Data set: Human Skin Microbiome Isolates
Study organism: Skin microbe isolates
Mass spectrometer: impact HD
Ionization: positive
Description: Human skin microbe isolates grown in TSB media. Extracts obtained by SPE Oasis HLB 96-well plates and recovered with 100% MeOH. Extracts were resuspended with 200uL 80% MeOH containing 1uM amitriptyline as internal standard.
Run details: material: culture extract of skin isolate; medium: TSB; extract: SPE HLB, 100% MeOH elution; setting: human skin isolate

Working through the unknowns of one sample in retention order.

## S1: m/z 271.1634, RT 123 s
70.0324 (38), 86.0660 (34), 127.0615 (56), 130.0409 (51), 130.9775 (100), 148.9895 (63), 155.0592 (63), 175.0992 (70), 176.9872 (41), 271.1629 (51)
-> No formula scored well. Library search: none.

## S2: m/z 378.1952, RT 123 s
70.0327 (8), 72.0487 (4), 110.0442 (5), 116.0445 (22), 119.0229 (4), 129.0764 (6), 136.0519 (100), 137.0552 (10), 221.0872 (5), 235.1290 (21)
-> Likely magnesium adduct ion: MgC11H31N4O7Na+. (p = 0.76)

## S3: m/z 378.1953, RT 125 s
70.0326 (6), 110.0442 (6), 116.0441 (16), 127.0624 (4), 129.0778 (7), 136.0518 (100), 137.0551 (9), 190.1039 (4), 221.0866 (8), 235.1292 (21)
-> Likely magnesium adduct ion: MgC11H31N4O7Na+. (p = 0.76)

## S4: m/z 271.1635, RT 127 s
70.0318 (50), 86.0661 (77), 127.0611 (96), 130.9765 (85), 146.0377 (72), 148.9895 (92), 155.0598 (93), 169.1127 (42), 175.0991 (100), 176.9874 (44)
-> No formula scored well. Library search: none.

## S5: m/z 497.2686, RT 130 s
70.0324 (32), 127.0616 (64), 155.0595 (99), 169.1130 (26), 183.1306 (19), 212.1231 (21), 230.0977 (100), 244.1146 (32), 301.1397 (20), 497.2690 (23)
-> No formula scored well. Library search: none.

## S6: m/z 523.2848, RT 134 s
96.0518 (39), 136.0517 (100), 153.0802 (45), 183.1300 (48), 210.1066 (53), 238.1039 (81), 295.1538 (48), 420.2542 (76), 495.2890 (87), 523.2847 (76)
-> Losses from the precursor: CO to 495.2890. No formula scored well. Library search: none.

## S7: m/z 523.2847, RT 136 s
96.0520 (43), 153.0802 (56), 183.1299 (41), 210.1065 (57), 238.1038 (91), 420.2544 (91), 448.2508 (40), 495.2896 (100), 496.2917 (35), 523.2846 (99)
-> Losses from the precursor: CO to 495.2896, C2H5NO2 to 448.2508. No formula scored well. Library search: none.

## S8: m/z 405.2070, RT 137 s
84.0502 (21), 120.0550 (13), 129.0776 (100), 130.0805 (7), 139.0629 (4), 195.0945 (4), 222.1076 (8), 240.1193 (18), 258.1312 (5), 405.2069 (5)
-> Likely magnesium adduct ion: MgC14H34N2O8Na+. (p = 0.58)

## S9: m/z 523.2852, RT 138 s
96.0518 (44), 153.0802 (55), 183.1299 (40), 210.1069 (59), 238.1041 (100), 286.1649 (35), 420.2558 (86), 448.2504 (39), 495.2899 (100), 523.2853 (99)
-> Losses from the precursor: CO to 495.2899. No formula scored well. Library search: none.

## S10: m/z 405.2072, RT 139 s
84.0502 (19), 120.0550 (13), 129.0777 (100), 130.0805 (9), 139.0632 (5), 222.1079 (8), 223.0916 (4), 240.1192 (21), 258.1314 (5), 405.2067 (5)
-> Likely magnesium adduct ion: MgC14H34N2O8Na+. (p = 0.58)

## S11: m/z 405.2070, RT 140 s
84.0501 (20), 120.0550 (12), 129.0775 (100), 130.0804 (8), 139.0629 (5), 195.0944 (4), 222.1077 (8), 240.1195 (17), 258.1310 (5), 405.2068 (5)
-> Likely magnesium adduct ion: MgC14H34N2O8Na+. (p = 0.58)

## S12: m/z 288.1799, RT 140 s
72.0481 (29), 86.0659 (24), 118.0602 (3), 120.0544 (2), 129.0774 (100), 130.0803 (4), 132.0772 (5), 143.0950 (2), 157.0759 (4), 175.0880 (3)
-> Likely magnesium adduct ion: MgC13H28O5+. (p = 0.64)

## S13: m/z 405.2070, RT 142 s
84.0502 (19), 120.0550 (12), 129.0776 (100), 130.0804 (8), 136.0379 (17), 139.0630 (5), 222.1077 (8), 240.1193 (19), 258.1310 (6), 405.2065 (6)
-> Likely magnesium adduct ion: MgC14H34N2O8Na+. (p = 0.58)

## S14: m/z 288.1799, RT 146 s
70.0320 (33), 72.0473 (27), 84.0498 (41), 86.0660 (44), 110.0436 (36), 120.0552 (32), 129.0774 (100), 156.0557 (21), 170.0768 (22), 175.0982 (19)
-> Low-mass fragments fit 120.0552 C6H6N3+. No formula scored well. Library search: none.

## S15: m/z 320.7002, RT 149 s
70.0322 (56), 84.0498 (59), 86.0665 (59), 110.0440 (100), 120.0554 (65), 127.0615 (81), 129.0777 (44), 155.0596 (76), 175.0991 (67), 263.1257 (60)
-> Low-mass fragments fit 120.0554 C6H6N3+. No formula scored well. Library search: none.

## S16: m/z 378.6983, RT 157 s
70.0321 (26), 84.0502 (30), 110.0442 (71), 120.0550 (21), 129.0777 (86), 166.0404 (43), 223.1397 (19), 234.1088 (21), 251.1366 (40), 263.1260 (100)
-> No formula scored well. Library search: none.

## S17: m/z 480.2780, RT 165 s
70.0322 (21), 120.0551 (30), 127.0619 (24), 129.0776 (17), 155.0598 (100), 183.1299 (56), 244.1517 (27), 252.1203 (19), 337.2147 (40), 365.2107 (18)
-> Low-mass fragments fit 120.0551 C6H6N3+. No formula scored well. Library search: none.

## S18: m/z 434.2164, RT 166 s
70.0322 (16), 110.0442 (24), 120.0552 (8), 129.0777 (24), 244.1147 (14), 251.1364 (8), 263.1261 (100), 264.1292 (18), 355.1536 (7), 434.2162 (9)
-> Low-mass fragments fit 120.0552 C6H6N3+. No formula scored well. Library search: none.

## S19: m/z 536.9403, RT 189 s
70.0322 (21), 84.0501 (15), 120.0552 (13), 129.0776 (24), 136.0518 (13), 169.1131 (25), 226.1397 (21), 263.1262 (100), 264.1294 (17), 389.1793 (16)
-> Low-mass fragments fit 120.0552 C6H6N3+. No formula scored well. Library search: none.

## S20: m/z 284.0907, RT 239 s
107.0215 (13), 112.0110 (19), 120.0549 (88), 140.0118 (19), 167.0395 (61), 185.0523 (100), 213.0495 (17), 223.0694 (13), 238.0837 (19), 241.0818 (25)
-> Losses from the precursor: CH2O2 to 238.0837. No formula scored well. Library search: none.

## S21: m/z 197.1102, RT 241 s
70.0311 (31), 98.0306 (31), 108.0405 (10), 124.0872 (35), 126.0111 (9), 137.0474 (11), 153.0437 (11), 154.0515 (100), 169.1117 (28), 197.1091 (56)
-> No formula scored well. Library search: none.

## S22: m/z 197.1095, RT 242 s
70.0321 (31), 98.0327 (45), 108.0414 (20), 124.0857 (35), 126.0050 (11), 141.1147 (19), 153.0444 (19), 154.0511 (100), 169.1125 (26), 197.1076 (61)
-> No formula scored well. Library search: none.

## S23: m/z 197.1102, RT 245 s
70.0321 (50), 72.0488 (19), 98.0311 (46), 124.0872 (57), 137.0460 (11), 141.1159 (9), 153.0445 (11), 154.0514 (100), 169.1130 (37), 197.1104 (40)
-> No formula scored well. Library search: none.

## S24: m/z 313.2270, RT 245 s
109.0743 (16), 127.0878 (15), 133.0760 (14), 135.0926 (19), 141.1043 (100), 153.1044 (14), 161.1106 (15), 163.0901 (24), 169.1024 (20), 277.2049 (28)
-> Losses from the precursor: 2 H2O to 277.2049. Low-mass fragments fit 133.0760 C8H9N2+. No formula scored well. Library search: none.

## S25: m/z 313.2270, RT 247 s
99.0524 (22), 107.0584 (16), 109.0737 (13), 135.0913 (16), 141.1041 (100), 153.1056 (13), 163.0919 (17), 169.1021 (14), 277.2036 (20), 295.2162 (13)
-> Losses from the precursor: H2O to 295.2162. Low-mass fragments fit 135.0913 C8H11N2+. No formula scored well. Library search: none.

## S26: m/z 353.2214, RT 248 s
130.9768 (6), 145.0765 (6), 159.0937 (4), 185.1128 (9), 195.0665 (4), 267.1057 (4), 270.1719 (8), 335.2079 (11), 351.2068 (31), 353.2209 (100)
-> Low-mass fragments fit 145.0765 C9H9N2+. No formula scored well. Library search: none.

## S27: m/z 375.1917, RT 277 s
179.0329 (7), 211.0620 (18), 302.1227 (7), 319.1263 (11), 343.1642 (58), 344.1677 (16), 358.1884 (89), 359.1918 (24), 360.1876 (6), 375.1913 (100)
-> Best ion formula, uncertain: C20H27N2O5+. Another ion of the same compound would help confirm this. (p = 0.64).
Fragment ions: 179.0329 = C9H7O4+ | 211.0620 = C13H9NO2+• | 343.1642 = C19H23N2O4+ (CH4O lost) | 358.1884 = C20H26N2O4+• | 375.1913 = C20H27N2O5+ (precursor)

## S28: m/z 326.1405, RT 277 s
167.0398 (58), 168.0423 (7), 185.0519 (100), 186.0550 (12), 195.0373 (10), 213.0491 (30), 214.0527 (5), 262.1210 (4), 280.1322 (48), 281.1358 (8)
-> Best ion formula, uncertain: C19H20NO4+. Some main peaks are unassigned, so the spectrum may be mixed.

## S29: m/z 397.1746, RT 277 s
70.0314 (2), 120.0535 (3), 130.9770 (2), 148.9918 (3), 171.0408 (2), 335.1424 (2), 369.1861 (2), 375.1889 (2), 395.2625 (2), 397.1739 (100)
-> Best ion formula, uncertain: C20H26N2NaO5+. A better scan would help confirm this.

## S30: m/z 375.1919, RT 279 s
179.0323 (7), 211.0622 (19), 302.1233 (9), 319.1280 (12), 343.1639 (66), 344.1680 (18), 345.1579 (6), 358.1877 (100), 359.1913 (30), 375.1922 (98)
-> Best ion formula, uncertain: C20H27N2O5+. Another ion of the same compound would help confirm this. (p = 0.69).
Fragment ions: 211.0622 = C13H9NO2+• | 319.1280 = C16H19N2O5+ (C4H8 lost) | 358.1877 = C20H26N2O4+• | 375.1922 = C20H27N2O5+ (precursor)
